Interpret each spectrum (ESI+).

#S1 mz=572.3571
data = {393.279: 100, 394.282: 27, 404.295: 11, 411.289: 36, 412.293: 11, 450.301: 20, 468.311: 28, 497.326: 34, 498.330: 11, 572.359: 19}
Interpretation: Neutral losses: C2H5NO2 to 497.326. Formula candidates: C33H50NO7+ 0.53. Top candidate: [M+H]+ of C33H49NO7. Under C33H50NO7+: main product ions: 497.326 C31H45O5+, 468.311 C29H42NO4+, 450.301 C29H40NO3+, 411.289 C27H39O3+, 404.295 C28H38NO+, 393.279 C27H37O2+. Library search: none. Retention time: 12.5 min.

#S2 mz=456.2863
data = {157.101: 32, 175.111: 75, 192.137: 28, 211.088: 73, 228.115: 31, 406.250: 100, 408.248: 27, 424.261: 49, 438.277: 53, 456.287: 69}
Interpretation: Tentative composition C25H43ClNO4+. Retention time: 12.2 min.
Peak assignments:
- 157.101: C12H13+
- 175.111: C12H15O+
- 192.137: C12H18NO+
- 211.088: C12H16ClO+
- 228.115: C12H19ClNO+
- 406.250: C24H37ClNO2+ (loss of CH6O2)
- 424.261: C24H39ClNO3+ (loss of CH4O)
- 438.277: C25H41ClNO3+ (loss of H2O)
- 456.287: precursor

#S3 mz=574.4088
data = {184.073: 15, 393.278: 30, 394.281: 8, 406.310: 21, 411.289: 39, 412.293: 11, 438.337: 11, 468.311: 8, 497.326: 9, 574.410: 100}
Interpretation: No confident formula. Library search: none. Retention time: 12.6 min.

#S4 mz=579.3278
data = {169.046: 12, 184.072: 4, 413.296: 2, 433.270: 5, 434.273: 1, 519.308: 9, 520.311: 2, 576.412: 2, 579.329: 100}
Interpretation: Neutral losses: C2H4O2 to 519.308, C6H10O4 to 433.270. No confident formula. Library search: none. Retention time: 12.7 min.

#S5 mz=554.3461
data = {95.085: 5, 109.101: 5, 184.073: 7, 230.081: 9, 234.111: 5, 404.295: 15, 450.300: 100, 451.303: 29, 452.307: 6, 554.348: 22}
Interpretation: By mass alone: 109.101 C8H13+, 95.085 C7H11+. Formula candidates: C33H48NO6+ 0.49. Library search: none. Retention time: 12.1 min.

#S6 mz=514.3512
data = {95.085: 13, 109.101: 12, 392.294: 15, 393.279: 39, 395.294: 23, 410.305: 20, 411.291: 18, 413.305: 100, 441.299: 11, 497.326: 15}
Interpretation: Tentative composition C31H48NO5+. Retention time: 12.2 min.
Peak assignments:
- 95.085: C7H11+
- 109.101: C8H13+
- 392.294: C27H38NO+ (loss of C4H10O4)
- 393.279: C27H37O2+ (loss of C4H11NO3)
- 395.294: C27H39O2+ (loss of C4H9NO3)
- 410.305: C27H40NO2+ (loss of C4H8O3)
- 413.305: C27H41O3+ (loss of C4H7NO2)
- 441.299: C28H41O4+ (loss of C3H7NO)
- 497.326: C31H45O5+ (loss of NH3)

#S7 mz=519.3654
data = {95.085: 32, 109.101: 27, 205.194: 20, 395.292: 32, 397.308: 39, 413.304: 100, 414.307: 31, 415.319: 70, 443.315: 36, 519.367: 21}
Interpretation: By mass alone: 109.101 C8H13+, 95.085 C7H11+. No confident formula. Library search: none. Retention time: 12.7 min.

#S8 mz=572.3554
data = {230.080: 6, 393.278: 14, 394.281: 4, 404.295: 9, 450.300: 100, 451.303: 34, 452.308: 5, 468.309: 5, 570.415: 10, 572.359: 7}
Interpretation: Formula candidates: C31H51NNaO7+ 0.25; C33H50NO7+ 0.20. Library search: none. Retention time: 12.1 min.

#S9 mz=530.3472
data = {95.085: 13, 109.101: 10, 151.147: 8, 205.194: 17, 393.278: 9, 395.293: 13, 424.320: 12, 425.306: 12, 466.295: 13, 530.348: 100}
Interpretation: Tentative composition C31H48NO6+. Retention time: 12.5 min.
Peak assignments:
- 95.085: C7H11+
- 109.101: C8H13+
- 393.278: C27H37O2+ (loss of C4H11NO4)
- 395.293: C27H39O2+ (loss of C4H9NO4)
- 424.320: C28H42NO2+ (loss of C3H6O4)
- 425.306: C28H41O3+ (loss of C3H7NO3)
- 466.295: C29H40NO4+ (loss of C2H8O2)
- 530.348: precursor

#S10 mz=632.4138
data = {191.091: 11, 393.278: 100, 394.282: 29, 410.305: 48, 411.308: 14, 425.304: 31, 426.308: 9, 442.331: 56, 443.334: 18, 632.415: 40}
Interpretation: Formula candidates: C36H58NO8+ 0.37. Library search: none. Retention time: 12.2 min.

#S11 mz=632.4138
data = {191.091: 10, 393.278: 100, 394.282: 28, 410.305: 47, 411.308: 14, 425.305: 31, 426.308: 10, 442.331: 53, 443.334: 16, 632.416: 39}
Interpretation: Formula candidates: C36H58NO8+ 0.37. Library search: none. Retention time: 12.2 min.

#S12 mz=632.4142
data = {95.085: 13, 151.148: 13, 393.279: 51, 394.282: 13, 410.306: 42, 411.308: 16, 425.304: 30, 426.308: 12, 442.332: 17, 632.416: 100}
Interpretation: By mass alone: 95.085 C7H11+. Formula candidates: C36H58NO8+ 0.33. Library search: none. Retention time: 12.8 min.

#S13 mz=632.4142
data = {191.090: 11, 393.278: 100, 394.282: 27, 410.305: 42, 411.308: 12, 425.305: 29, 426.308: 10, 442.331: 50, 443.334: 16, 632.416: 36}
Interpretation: Formula candidates: C36H58NO8+ 0.45. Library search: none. Retention time: 12.1 min.

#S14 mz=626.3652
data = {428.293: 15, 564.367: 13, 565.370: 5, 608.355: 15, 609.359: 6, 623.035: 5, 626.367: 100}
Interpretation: Ion C34H53NNaO8+, likely [M+Na]+ of C34H53NO8; structure open. Another ion of the same compound would help confirm this. Retention time: 12.5 min.
Peak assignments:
- 428.293: C28H39NNaO+ (loss of C6H14O7)
- 564.367: C33H51NNaO5+ (loss of CH2O3)
- 608.355: C34H51NNaO7+ (loss of H2O)
- 626.367: precursor

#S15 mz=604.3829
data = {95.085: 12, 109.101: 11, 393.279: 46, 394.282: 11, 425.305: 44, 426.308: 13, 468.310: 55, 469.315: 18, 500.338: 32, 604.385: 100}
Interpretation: Ion C34H54NO8+, likely [M+H]+ of C34H53NO8; structure open. Retention time: 12.4 min.
Peak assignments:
- 95.085: C7H11+
- 109.101: C8H13+
- 393.279: C27H37O2+
- 425.305: C28H41O3+ (loss of C6H13NO5)
- 468.310: C29H42NO4+ (loss of C5H12O4)
- 500.338: C30H46NO5+ (loss of C4H8O3)
- 604.385: precursor

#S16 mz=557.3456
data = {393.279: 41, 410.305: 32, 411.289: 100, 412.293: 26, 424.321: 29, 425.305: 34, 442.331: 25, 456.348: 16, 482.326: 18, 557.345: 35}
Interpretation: Tentative composition C33H49O7+. Retention time: 12.6 min.
Peak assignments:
- 393.279: C27H37O2+ (loss of C6H12O5)
- 411.289: C27H39O3+ (loss of C6H10O4)
- 425.305: C28H41O3+ (loss of C5H8O4)
- 557.345: precursor

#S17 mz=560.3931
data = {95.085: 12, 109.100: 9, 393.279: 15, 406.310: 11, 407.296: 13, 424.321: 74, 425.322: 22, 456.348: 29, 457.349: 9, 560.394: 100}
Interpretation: By mass alone: 109.100 C8H13+, 95.085 C7H11+. No confident formula. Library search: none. Retention time: 12.4 min.

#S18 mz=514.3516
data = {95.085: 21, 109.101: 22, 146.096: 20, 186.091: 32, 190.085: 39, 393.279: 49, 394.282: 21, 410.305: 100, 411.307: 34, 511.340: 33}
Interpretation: Tentative composition C31H48NO5+. May be an in-source fragment. Retention time: 12.8 min.
Peak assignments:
- 95.085: C7H11+
- 109.101: C8H13+
- 146.096: C10H12N+
- 186.091: C12H12NO+
- 190.085: C11H12NO2+
- 393.279: C27H37O2+ (loss of C4H11NO3)
- 410.305: C27H40NO2+ (loss of C4H8O3)

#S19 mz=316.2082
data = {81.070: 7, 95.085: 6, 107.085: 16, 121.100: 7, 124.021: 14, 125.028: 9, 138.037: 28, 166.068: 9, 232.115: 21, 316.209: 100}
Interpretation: Tentative composition C20H30NS+. Retention time: 12.1 min.
Peak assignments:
- 81.070: C6H9+
- 95.085: C7H11+
- 107.085: C8H11+
- 124.021: C6H6NS+ (loss of C14H24)
- 138.037: C7H8NS+ (loss of C13H22)
- 166.068: C9H12NS+ (loss of C11H18)
- 232.115: C14H18NS+ (loss of C6H12)
- 316.209: precursor

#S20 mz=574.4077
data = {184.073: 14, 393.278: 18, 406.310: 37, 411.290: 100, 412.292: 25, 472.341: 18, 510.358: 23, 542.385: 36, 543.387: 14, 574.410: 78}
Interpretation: Tentative composition C34H56NO6+. Retention time: 12.7 min.
Peak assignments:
- 411.290: C27H39O3+ (loss of C7H17NO3)
- 472.341: C29H46NO4+ (loss of C5H10O2)
- 510.358: C32H48NO4+ (loss of C2H8O2)
- 542.385: C33H52NO5+ (loss of CH4O)
- 574.410: precursor

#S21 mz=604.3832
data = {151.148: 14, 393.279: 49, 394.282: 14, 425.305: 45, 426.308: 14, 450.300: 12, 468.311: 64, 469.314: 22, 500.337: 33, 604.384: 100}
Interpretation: Ion C34H54NO8+, likely [M+H]+ of C34H53NO8; structure open. Retention time: 12.4 min.
Peak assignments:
- 393.279: C27H37O2+
- 425.305: C28H41O3+ (loss of C6H13NO5)
- 468.311: C29H42NO4+ (loss of C5H12O4)
- 500.337: C30H46NO5+ (loss of C4H8O3)
- 604.384: precursor

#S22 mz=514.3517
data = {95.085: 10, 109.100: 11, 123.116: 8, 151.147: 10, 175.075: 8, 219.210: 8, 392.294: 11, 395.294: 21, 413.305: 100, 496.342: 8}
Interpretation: Tentative composition C31H48NO5+. Retention time: 12.1 min.
Peak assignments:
- 95.085: C7H11+
- 109.100: C8H13+
- 175.075: C11H11O2+
- 219.210: C16H27+
- 392.294: C27H38NO+ (loss of C4H10O4)
- 395.294: C27H39O2+ (loss of C4H9NO3)
- 413.305: C27H41O3+ (loss of C4H7NO2)
- 496.342: C31H46NO4+ (loss of H2O)

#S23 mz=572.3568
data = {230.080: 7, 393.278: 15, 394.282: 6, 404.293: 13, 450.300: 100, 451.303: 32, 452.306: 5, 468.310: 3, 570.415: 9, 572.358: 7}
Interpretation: Formula candidates: C33H50NO7+ 0.32. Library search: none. Retention time: 12.1 min.

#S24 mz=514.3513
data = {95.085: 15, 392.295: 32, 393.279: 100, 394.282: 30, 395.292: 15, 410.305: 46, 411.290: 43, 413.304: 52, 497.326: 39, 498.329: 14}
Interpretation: Ion C31H48NO5+, likely [M+H]+ of C31H47NO5; structure open. Retention time: 12.2 min.
Peak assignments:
- 95.085: C7H11+
- 392.295: C27H38NO+ (loss of C4H10O4)
- 393.279: C27H37O2+ (loss of C4H11NO3)
- 395.292: C27H39O2+ (loss of C4H9NO3)
- 410.305: C27H40NO2+ (loss of C4H8O3)
- 411.290: C27H39O3+ (loss of C4H9NO2)
- 413.304: C27H41O3+ (loss of C4H7NO2)
- 497.326: C31H45O5+ (loss of NH3)

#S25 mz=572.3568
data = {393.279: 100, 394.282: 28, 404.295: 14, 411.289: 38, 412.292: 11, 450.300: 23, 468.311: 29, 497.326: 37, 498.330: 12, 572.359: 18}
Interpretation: Neutral losses: C2H5NO2 to 497.326. No confident formula. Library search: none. Retention time: 12.5 min.

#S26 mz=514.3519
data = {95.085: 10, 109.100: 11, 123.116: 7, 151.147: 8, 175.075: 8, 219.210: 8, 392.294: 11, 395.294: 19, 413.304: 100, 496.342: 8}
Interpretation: Tentative composition C31H48NO5+. Retention time: 12.1 min.
Peak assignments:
- 95.085: C7H11+
- 109.100: C8H13+
- 175.075: C11H11O2+
- 219.210: C16H27+
- 392.294: C27H38NO+ (loss of C4H10O4)
- 395.294: C27H39O2+ (loss of C4H9NO3)
- 413.304: C27H41O3+ (loss of C4H7NO2)
- 496.342: C31H46NO4+ (loss of H2O)

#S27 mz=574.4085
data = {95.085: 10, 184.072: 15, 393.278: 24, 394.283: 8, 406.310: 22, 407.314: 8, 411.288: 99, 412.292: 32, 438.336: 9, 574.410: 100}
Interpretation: Tentative composition C34H56NO6+. Retention time: 12.7 min.
Peak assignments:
- 95.085: C7H11+
- 411.288: C27H39O3+ (loss of C7H17NO3)
- 438.336: C29H44NO2+ (loss of C5H12O4)
- 574.410: precursor

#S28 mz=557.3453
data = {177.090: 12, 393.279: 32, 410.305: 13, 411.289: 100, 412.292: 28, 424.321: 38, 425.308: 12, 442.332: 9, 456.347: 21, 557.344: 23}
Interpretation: Tentative composition C33H49O7+. Retention time: 12.6 min.
Peak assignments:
- 177.090: C11H13O2+
- 393.279: C27H37O2+ (loss of C6H12O5)
- 411.289: C27H39O3+ (loss of C6H10O4)
- 557.344: precursor

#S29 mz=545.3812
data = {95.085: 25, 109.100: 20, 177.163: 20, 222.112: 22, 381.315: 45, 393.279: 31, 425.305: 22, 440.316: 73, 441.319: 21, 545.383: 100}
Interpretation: By mass alone: 109.100 C8H13+, 95.085 C7H11+. No confident formula. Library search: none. Retention time: 12.4 min.

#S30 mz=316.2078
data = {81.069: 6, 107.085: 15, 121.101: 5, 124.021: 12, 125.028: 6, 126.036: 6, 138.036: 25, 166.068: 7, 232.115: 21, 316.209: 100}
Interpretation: Tentative composition C20H30NS+. Retention time: 12.1 min.
Peak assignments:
- 81.069: C6H9+
- 107.085: C8H11+
- 124.021: C6H6NS+ (loss of C14H24)
- 126.036: C6H8NS+ (loss of C14H22)
- 138.036: C7H8NS+ (loss of C13H22)
- 166.068: C9H12NS+ (loss of C11H18)
- 232.115: C14H18NS+ (loss of C6H12)
- 316.209: precursor

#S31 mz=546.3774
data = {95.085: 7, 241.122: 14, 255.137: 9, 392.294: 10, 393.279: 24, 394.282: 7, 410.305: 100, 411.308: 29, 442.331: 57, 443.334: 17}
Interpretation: Ion C32H52NO6+, likely [M+H]+ of C32H51NO6; structure open. Retention time: 12.6 min.
Peak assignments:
- 95.085: C7H11+
- 241.122: C16H17O2+
- 255.137: C17H19O2+
- 410.305: C27H40NO2+ (loss of C5H12O4)
- 442.331: C28H44NO3+ (loss of C4H8O3)

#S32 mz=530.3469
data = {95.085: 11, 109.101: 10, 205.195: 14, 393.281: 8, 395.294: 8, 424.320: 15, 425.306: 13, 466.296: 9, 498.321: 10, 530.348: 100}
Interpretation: Tentative composition C31H48NO6+. Retention time: 12.5 min.
Peak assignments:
- 95.085: C7H11+
- 109.101: C8H13+
- 393.281: C27H37O2+ (loss of C4H11NO4)
- 395.294: C27H39O2+ (loss of C4H9NO4)
- 424.320: C28H42NO2+ (loss of C3H6O4)
- 425.306: C28H41O3+ (loss of C3H7NO3)
- 466.296: C29H40NO4+ (loss of C2H8O2)
- 498.321: C30H44NO5+ (loss of CH4O)
- 530.348: precursor

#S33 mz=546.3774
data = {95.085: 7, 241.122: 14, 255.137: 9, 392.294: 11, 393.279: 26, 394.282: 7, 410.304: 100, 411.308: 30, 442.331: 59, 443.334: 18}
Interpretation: Ion C32H52NO6+, likely [M+H]+ of C32H51NO6; structure open. Retention time: 12.7 min.
Peak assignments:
- 95.085: C7H11+
- 241.122: C16H17O2+
- 255.137: C17H19O2+
- 410.304: C27H40NO2+ (loss of C5H12O4)
- 442.331: C28H44NO3+ (loss of C4H8O3)

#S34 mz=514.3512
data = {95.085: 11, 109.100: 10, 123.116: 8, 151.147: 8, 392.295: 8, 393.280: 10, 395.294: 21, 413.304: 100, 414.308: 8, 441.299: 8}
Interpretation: Tentative composition C31H48NO5+. Retention time: 12.2 min.
Peak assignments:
- 95.085: C7H11+
- 109.100: C8H13+
- 392.295: C27H38NO+ (loss of C4H10O4)
- 393.280: C27H37O2+ (loss of C4H11NO3)
- 395.294: C27H39O2+ (loss of C4H9NO3)
- 413.304: C27H41O3+ (loss of C4H7NO2)
- 441.299: C28H41O4+ (loss of C3H7NO)

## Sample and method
Source: Mycale (sponge)
Preparation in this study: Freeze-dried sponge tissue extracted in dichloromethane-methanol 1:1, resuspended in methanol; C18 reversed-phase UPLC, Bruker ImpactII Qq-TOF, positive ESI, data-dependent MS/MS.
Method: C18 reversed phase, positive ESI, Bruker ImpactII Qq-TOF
Setting: Solomon Islands
Extract: dichloromethane-methanol (1:1)
Material: frozen sponge tissue
Title: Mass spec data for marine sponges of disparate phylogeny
